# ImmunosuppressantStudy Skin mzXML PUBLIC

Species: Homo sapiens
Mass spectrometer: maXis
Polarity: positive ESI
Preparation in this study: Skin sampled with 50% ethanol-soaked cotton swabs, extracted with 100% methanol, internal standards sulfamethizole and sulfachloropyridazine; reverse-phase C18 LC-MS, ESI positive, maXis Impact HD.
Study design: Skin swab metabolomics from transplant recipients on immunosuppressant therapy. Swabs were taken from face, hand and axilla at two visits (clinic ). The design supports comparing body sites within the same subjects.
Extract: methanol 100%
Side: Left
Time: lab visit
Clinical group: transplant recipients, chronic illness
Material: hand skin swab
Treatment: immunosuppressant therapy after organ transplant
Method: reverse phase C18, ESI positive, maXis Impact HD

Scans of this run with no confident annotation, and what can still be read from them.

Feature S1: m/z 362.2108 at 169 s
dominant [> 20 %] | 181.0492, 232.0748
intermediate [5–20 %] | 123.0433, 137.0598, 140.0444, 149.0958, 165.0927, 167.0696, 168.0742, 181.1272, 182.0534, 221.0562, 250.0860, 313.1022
No annotation.

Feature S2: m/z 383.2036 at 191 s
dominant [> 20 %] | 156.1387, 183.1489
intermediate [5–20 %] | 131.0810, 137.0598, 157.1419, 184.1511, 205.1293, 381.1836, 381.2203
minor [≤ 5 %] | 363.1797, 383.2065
Small ions: 156.1387 C9H18NO+, 131.0810 C5H11N2O2+.

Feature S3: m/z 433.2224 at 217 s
dominant [> 20 %] | 107.0490 [C7H7O+], 131.0486 [C9H7O+], 147.0794, 149.0605 [C9H9O2+], 173.0972 [C12H13O+], 187.1118 [C13H15O+], 203.0694 [C12H11O3+], 307.1674 [C21H23O2+ (loss of C3H10O5)]
intermediate [5–20 %] | 133.0638, 159.0798 [C11H11O+], 173.0586, 185.0601 [C12H9O2+], 361.1816 [C24H25O3+ (loss of H8O4)], 433.2184 [C24H33O7+ precursor]
Ion C24H33O7+, likely [M+H]+ of C24H32O7; structure open.

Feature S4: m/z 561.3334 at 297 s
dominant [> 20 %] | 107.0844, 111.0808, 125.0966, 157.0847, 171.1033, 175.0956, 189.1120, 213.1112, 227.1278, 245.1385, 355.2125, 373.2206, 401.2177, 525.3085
Small ions: 125.0966 C8H13O+, 111.0808 C7H11O+.

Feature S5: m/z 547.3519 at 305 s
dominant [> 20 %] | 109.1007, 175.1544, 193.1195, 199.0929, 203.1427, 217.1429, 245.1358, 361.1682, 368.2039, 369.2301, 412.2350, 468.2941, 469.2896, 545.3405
Small ions: 109.1007 C8H13+.

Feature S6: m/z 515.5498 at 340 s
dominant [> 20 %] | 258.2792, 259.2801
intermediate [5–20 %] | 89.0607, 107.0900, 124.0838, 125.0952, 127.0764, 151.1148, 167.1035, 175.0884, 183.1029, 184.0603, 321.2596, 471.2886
Possibly a dimer of the ion at 258.2792. Small ions: 127.0764 C7H11O2+, 89.0607 C4H9O2+.

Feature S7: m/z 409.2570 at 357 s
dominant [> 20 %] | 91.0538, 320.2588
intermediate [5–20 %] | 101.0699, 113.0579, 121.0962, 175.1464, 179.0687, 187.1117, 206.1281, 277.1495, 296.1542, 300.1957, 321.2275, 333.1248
Small ions: 121.0962 C4H13N2O2+, 101.0699 C4H9N2O+, 91.0538 C7H7+. Often a marker: 91.0538 (benzyl or tropylium); isomers are possible.

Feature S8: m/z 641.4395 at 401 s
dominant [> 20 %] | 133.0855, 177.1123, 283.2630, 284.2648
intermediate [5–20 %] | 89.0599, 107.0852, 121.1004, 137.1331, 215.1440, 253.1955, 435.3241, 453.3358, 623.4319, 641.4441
Precursor loses H2O to 623.4319. Small ions: 137.1331 C10H17+, 121.1004 C9H13+, 107.0852 C8H11+, 89.0599 C4H9O2+. Often a marker: 89.0599 (polyethylene glycol unit); isomers are possible.
